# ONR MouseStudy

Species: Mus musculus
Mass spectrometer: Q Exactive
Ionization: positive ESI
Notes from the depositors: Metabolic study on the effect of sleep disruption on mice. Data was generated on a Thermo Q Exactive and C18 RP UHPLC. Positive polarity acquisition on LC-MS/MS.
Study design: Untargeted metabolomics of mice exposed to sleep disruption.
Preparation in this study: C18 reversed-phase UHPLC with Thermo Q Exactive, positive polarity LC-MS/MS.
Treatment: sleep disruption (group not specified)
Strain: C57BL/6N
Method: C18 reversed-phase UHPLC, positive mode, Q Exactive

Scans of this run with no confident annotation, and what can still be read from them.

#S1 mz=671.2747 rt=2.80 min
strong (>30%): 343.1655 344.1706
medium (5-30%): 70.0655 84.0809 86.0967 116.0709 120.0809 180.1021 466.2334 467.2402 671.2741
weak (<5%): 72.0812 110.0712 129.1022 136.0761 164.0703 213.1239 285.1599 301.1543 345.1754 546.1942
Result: By mass alone: 120.0809 C8H10N+, 116.0709 C5H10NO2+, 86.0967 C5H12N+, 84.0809 C5H10N+, 70.0655 C4H8N+. Formula: undetermined. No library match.

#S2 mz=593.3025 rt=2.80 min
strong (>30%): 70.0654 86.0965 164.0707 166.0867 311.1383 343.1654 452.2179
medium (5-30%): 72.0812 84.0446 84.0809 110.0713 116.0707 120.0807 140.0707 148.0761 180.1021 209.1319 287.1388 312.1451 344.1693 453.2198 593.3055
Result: By mass alone: 120.0807 C8H10N+, 116.0707 C5H10NO2+, 86.0965 C5H12N+, 84.0809 C5H10N+, 84.0446 C4H6NO+, 72.0812 C4H10N+, 70.0654 C4H8N+. Formula: undetermined. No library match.

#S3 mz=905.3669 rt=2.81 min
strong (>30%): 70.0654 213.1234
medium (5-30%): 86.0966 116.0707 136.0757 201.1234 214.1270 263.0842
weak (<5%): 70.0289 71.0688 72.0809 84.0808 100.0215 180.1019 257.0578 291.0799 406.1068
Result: By mass alone: 116.0707 C5H10NO2+, 86.0966 C5H12N+, 70.0654 C4H8N+. Formula: undetermined. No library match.

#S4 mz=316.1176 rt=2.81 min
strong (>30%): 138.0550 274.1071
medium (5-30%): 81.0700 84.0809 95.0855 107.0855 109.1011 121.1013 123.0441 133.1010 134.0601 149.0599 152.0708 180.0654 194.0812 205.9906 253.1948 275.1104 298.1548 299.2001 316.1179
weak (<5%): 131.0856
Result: Likely formula C17H17NO5 ([M+H]+, ion C17H18NO5+).
Fragment ions: 81.0700 = C6H9+ | 84.0809 = C5H10N+ | 95.0855 = C7H11+ | 107.0855 = C8H11+ | 109.1011 = C8H13+ | 123.0441 = C7H7O2+ | 131.0856 = C10H11+ | 134.0601 = C8H8NO+ | 138.0550 = C7H8NO2+ | 149.0599 = C9H9O2+ | 152.0708 = C8H10NO2+ | 180.0654 = C9H10NO3+ | 194.0812 = C10H12NO3+ | 274.1071 = C15H16NO4+ (loss of C2H2O) | 316.1179 = C17H18NO5+ (precursor)

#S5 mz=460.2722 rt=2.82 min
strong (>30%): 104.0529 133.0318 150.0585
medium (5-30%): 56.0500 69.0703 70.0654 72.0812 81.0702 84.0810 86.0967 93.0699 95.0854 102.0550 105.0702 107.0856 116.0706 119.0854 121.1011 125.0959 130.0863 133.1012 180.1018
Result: Ion formula probably C23H42NO6S+.
Fragment ions: 56.0500 = C3H6N+ | 69.0703 = C5H9+ | 70.0654 = C4H8N+ | 72.0812 = C4H10N+ | 81.0702 = C6H9+ | 84.0810 = C5H10N+ | 86.0967 = C5H12N+ | 93.0699 = C7H9+ | 95.0854 = C7H11+ | 102.0550 = C4H8NO2+ | 104.0529 = C4H10NS+ | 105.0702 = C8H9+ | 107.0856 = C8H11+ | 116.0706 = C5H10NO2+ | 119.0854 = C9H11+ | 125.0959 = C8H13O+ | 130.0863 = C6H12NO2+ | 133.0318 = C5H9O2S+ | 150.0585 = C5H12NO2S+ | 180.1018 = C10H14NO2+

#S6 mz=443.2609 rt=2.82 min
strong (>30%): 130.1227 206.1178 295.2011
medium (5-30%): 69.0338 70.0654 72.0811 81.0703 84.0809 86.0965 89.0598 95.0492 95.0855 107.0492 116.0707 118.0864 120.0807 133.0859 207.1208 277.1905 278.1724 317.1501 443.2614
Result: By mass alone: 120.0807 C8H10N+, 118.0864 C5H12NO2+, 116.0707 C5H10NO2+, 95.0855 C7H11+, 89.0598 C4H9O2+, 86.0965 C5H12N+, 84.0809 C5H10N+, 81.0703 C6H9+, 72.0811 C4H10N+, 70.0654 C4H8N+, 69.0338 C4H5O+. Formula: undetermined. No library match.

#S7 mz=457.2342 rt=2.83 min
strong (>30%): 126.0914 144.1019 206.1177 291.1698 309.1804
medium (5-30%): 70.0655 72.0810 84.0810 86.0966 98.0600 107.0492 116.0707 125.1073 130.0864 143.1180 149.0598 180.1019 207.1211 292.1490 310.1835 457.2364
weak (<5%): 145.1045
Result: Ion formula probably C25H33N2O6+.
Structure candidates for C25H32N2O6 [M+H]+, most likely first: O=C(O)CCCN(CCCNC(=O)CCc1ccc(O)cc1)C(=O)CCc1ccc(O)cc1 (in silico) 12% | not listed 88%
Fragment ions: 70.0655 = C4H8N+ | 72.0810 = C4H10N+ | 84.0810 = C5H10N+ | 86.0966 = C5H12N+ | 98.0600 = C5H8NO+ | 107.0492 = C7H7O+ | 116.0707 = C5H10NO2+ | 125.1073 = C7H13N2+ | 126.0914 = C7H12NO+ | 130.0864 = C6H12NO2+ | 143.1180 = C7H15N2O+ | 144.1019 = C7H14NO2+ | 149.0598 = C9H9O2+ | 180.1019 = C10H14NO2+ | 206.1177 = C12H16NO2+ | 291.1698 = C16H23N2O3+ | 309.1804 = C16H25N2O4+ | 457.2364 = C25H33N2O6+ (precursor)

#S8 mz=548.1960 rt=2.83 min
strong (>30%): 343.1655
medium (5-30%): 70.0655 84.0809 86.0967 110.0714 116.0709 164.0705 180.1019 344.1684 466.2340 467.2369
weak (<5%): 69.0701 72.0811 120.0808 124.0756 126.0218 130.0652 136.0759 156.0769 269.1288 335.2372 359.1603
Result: By mass alone: 116.0709 C5H10NO2+, 86.0967 C5H12N+, 84.0809 C5H10N+, 70.0655 C4H8N+. Formula: undetermined. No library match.

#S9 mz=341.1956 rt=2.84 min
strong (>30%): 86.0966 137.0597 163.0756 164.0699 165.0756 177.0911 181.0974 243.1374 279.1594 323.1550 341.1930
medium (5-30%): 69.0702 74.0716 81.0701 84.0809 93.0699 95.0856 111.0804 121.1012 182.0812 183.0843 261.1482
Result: By mass alone: 95.0856 C7H11+, 93.0699 C7H9+, 86.0966 C5H12N+, 84.0809 C5H10N+, 81.0701 C6H9+, 74.0716 C2H8N3+, 69.0702 C5H9+. Formula: undetermined. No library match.

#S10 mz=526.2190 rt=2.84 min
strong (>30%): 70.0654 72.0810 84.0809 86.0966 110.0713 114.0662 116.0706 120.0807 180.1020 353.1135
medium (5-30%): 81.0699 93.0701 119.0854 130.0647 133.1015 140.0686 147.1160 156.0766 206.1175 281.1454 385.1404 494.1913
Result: By mass alone: 147.1160 C11H15+, 130.0647 C9H8N+, 120.0807 C8H10N+, 119.0854 C9H11+, 116.0706 C5H10NO2+, 93.0701 C7H9+, 86.0966 C5H12N+, 84.0809 C5H10N+, 81.0699 C6H9+, 72.0810 C4H10N+, 70.0654 C4H8N+. Formula: undetermined. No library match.

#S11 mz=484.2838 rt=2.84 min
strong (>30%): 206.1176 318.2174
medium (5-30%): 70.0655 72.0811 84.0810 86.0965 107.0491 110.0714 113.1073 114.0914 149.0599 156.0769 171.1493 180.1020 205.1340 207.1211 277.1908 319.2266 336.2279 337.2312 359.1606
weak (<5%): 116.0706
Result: By mass alone: 113.1073 C6H13N2+, 86.0965 C5H12N+, 84.0810 C5H10N+, 72.0811 C4H10N+, 70.0655 C4H8N+. Tentative formulas, best first: C24H42N3O5S+ (97% of fragment height). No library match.

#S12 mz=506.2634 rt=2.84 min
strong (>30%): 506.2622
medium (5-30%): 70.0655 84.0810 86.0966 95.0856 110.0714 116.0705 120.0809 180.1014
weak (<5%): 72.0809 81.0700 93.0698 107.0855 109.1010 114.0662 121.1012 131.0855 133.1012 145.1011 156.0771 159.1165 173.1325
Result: By mass alone: 173.1325 C13H17+, 159.1165 C12H15+, 145.1011 C11H13+, 131.0855 C10H11+, 120.0809 C8H10N+, 116.0705 C5H10NO2+, 109.1010 C8H13+, 107.0855 C8H11+, 95.0856 C7H11+, 93.0698 C7H9+, 86.0966 C5H12N+, 84.0810 C5H10N+, 81.0700 C6H9+, 72.0809 C4H10N+, 70.0655 C4H8N+. Formula: undetermined. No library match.

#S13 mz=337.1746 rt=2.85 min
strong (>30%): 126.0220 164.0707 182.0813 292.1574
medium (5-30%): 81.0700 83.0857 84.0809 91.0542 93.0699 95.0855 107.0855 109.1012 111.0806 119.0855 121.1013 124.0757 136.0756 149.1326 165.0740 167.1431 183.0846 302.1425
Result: Ion formula probably C17H25N2O5+. A better scan would help confirm this.
Fragment ions: 81.0700 = C6H9+ | 83.0857 = C6H11+ | 84.0809 = C5H10N+ | 91.0542 = C7H7+ | 93.0699 = C7H9+ | 95.0855 = C7H11+ | 107.0855 = C8H11+ | 109.1012 = C8H13+ | 111.0806 = C7H11O+ | 119.0855 = C9H11+ | 124.0757 = C7H10NO+ | 136.0756 = C8H10NO+ | 149.1326 = C11H17+ | 164.0707 = C9H10NO2+ | 167.1431 = C11H19O+ | 182.0813 = C9H12NO3+

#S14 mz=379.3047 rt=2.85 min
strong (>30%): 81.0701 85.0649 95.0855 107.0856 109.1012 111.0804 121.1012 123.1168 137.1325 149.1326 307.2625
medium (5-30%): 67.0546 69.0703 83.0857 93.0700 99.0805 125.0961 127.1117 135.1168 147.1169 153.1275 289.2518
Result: By mass alone: 149.1326 C11H17+, 147.1169 C11H15+, 137.1325 C10H17+, 135.1168 C10H15+, 123.1168 C9H15+, 109.1012 C8H13+, 107.0856 C8H11+, 95.0855 C7H11+, 93.0700 C7H9+, 83.0857 C6H11+, 81.0701 C6H9+, 69.0703 C5H9+, 67.0546 C5H7+. Formula: undetermined. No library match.

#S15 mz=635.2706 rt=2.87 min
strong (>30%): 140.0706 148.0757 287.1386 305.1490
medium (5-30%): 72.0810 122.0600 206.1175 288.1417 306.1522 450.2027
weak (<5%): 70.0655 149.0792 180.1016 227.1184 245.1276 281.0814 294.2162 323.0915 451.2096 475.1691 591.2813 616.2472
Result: Likely formula C33H38N4O9 ([M+H]+, ion C33H39N4O9+). A better scan would help confirm this.
Fragment ions: 72.0810 = C4H10N+ | 122.0600 = C7H8NO+ | 140.0706 = C7H10NO2+ | 148.0757 = C9H10NO+ | 206.1175 = C12H16NO2+ | 287.1386 = C16H19N2O3+ | 305.1490 = C16H21N2O4+ | 450.2027 = C25H28N3O5+

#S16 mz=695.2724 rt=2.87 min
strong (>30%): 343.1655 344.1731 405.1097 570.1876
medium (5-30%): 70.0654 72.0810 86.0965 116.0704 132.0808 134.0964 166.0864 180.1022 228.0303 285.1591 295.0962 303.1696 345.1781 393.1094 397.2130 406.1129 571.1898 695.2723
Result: By mass alone: 134.0964 C9H12N+, 132.0808 C9H10N+, 116.0704 C5H10NO2+, 86.0965 C5H12N+, 72.0810 C4H10N+, 70.0654 C4H8N+. Formula: undetermined. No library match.

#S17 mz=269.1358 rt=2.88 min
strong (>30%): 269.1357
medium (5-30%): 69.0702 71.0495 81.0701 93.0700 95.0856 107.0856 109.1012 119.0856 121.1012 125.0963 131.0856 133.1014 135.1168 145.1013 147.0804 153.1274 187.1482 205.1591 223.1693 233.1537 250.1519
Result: By mass alone: 145.1013 C11H13+, 131.0856 C10H11+, 125.0963 C8H13O+, 119.0856 C9H11+, 109.1012 C8H13+, 107.0856 C8H11+, 95.0856 C7H11+, 93.0700 C7H9+, 81.0701 C6H9+, 71.0495 C4H7O+, 69.0702 C5H9+. Formula: undetermined. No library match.

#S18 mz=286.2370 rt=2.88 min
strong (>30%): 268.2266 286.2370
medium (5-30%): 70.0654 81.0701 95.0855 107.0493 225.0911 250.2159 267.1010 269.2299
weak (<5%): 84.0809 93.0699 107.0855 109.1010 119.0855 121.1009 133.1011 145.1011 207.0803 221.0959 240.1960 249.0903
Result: Ion formula probably C16H32NO3+.
Fragment ions: 70.0654 = C4H8N+ | 81.0701 = C6H9+ | 84.0809 = C5H10N+ | 93.0699 = C7H9+ | 95.0855 = C7H11+ | 107.0493 = C7H7O+ | 107.0855 = C8H11+ | 109.1010 = C8H13+ | 119.0855 = C9H11+ | 145.1011 = C11H13+ | 240.1960 = C14H26NO2+ (loss of C2H6O) | 250.2159 = C16H28NO+ (loss of 2 H2O) | 268.2266 = C16H30NO2+ (loss of H2O) | 286.2370 = C16H32NO3+ (precursor)

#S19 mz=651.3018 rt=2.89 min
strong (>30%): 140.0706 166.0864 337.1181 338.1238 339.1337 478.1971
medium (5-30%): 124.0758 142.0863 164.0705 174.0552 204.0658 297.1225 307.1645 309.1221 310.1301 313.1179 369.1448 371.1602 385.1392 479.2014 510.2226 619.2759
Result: Likely formula C34H42N4O9 ([M+H]+, ion C34H43N4O9+).
Fragment ions: 124.0758 = C7H10NO+ | 140.0706 = C7H10NO2+ | 142.0863 = C7H12NO2+ | 164.0705 = C9H10NO2+ | 166.0864 = C9H12NO2+ | 174.0552 = C10H8NO2+ | 204.0658 = C11H10NO3+ | 297.1225 = C17H17N2O3+ | 307.1645 = C16H23N2O4+ | 309.1221 = C18H17N2O3+ | 310.1301 = C15H20NO6+ | 313.1179 = C17H17N2O4+ | 337.1181 = C19H17N2O4+ | 339.1337 = C19H19N2O4+ | 369.1448 = C20H21N2O5+ | 371.1602 = C20H23N2O5+ | 385.1392 = C20H21N2O6+ | 478.1971 = C26H28N3O6+ | 510.2226 = C27H32N3O7+ | 619.2759 = C33H39N4O8+ (loss of CH4O)

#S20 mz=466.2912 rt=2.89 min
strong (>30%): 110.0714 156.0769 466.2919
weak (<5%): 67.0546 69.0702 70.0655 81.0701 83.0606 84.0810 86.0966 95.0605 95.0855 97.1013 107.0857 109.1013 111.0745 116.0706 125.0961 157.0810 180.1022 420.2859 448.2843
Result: Ion formula probably C24H40N3O6+. Likely class: Carboxylic acids and derivatives.
Fragment ions: 95.0605 = C5H7N2+ | 110.0714 = C5H8N3+ | 156.0769 = C6H10N3O2+ | 466.2919 = C24H40N3O6+ (precursor)

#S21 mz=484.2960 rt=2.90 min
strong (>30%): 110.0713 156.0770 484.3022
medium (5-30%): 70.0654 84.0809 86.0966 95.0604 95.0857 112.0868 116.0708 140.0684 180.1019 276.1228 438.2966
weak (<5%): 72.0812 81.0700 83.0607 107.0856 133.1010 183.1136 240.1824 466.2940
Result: By mass alone: 116.0708 C5H10NO2+, 112.0868 C5H10N3+, 107.0856 C8H11+, 95.0857 C7H11+, 95.0604 C5H7N2+, 86.0966 C5H12N+, 84.0809 C5H10N+, 83.0607 C4H7N2+, 81.0700 C6H9+, 72.0812 C4H10N+, 70.0654 C4H8N+. Formula: undetermined. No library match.

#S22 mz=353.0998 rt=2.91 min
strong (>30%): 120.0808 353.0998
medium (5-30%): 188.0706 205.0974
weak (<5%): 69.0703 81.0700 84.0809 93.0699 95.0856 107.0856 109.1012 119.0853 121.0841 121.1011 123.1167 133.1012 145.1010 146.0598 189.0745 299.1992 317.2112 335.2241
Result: By mass alone: 145.1010 C11H13+, 123.1167 C9H15+, 120.0808 C8H10N+, 119.0853 C9H11+, 109.1012 C8H13+, 107.0856 C8H11+, 95.0856 C7H11+, 93.0699 C7H9+, 84.0809 C5H10N+, 81.0700 C6H9+, 69.0703 C5H9+. Formula: undetermined. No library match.
